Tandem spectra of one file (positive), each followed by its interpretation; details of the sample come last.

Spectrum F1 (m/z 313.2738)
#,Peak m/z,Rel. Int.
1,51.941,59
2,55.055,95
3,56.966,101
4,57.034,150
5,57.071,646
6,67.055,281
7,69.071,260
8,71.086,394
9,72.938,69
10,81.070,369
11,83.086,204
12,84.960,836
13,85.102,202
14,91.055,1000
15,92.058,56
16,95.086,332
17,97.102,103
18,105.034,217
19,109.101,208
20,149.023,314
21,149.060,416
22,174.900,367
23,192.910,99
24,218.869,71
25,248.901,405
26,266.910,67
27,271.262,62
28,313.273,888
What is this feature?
Tentatively the lipid MG 16:0 (C19H38O4, [M+H-H2O]+). Estimated probability 0.53. It comes off at 398 s.
Peak formulas, by exact mass: 313.273 C19H37O3+ precursor | 109.101 C8H13+ | 97.102 C7H13+ | 95.086 C7H11+ | 91.055 C7H7+ | 85.102 C6H13+ | 83.086 C6H11+ | 81.070 C6H9+ | 71.086 C5H11+ | 69.071 C5H9+ | 67.055 C5H7+ | 57.071 C4H9+ | 57.034 C3H5O+ | 55.055 C4H7+

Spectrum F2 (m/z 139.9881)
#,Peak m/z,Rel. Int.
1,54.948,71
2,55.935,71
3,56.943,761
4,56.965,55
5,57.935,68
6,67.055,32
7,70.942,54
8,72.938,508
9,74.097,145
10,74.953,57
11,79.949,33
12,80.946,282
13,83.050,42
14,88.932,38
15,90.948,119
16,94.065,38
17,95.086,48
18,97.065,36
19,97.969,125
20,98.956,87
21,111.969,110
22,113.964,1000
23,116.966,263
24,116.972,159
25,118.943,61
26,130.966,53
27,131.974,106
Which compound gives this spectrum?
Reads as inorganic or metal-containing ion. Estimated probability 0.80. It comes off at 399 s.

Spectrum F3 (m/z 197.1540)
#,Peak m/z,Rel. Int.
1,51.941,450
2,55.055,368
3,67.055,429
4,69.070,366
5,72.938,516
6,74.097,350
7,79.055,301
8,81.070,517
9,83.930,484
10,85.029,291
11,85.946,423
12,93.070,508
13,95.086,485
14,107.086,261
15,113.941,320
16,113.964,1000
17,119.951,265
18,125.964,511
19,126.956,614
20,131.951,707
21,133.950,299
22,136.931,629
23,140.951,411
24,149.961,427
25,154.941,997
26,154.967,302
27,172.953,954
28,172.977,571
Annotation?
Ion formula probably C12H21O2+. Some main peaks are unassigned, so the spectrum may be mixed. It comes off at 399 s.

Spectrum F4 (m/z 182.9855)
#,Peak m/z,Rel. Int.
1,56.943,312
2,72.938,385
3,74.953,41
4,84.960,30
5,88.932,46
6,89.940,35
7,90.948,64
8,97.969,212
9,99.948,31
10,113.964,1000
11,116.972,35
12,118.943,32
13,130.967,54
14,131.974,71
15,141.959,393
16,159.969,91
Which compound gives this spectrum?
Reads as inorganic or metal-containing ion. Estimated probability 0.80. It comes off at 399 s.

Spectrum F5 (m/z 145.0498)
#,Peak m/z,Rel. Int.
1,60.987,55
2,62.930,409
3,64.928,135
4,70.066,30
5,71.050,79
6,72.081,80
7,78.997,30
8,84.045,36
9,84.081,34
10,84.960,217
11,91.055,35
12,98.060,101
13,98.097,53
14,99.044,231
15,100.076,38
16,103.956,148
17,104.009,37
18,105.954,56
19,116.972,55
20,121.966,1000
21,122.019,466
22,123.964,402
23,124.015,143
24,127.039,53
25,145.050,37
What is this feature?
Composition C6H9O4+; not identified further. Some main peaks are unassigned, so the spectrum may be mixed. It comes off at 399 s.

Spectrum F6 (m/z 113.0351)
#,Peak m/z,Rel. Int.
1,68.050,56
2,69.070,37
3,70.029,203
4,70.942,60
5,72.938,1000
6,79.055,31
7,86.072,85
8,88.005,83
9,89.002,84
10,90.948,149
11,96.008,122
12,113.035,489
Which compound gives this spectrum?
Composition C4H5N2O2+; not identified further. A better scan would help confirm this. Some main peaks are unassigned, so the spectrum may be mixed. It comes off at 400 s.

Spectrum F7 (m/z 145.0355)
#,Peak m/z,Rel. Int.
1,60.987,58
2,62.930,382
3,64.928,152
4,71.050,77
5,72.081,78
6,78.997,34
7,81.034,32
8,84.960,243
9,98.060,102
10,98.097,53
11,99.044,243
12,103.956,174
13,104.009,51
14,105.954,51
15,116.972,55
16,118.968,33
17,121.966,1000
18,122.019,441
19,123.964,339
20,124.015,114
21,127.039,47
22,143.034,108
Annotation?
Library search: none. No formula scored well. Fragments with one fitting formula: 99.044 C5H7O2+. It comes off at 400 s.

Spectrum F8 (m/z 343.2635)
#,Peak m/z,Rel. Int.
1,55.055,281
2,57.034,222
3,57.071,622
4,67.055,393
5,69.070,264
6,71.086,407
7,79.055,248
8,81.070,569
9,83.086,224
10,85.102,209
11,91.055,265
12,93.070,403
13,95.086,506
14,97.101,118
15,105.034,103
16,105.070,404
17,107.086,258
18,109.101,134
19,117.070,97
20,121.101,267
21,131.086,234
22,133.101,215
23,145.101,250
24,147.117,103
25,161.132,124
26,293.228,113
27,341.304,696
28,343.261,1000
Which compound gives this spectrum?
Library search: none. No formula scored well. Fragments with one fitting formula: 147.117 C11H15+, 145.101 C11H13+, 133.101 C10H13+, 131.086 C10H11+, 121.101 C9H13+, 117.070 C9H9+, 109.101 C8H13+, 107.086 C8H11+, 105.070 C8H9+, 97.101 C7H13+, 95.086 C7H11+, 93.070 C7H9+, 91.055 C7H7+, 85.102 C6H13+, 83.086 C6H11+, 81.070 C6H9+, 79.055 C6H7+, 71.086 C5H11+, 69.070 C5H9+, 67.055 C5H7+, 57.071 C4H9+, 57.034 C3H5O+, 55.055 C4H7+. Often a marker: 91.055 (benzyl or tropylium); isomers are possible. It comes off at 401 s.

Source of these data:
Source: Mus musculus
Mass spectrometer: Q Exactive Plus
Health: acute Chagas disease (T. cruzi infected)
Material: large intestine tissue
Time: 10 days of treatment
Treatment: carnitine
Intestine segment position: C
Dataset: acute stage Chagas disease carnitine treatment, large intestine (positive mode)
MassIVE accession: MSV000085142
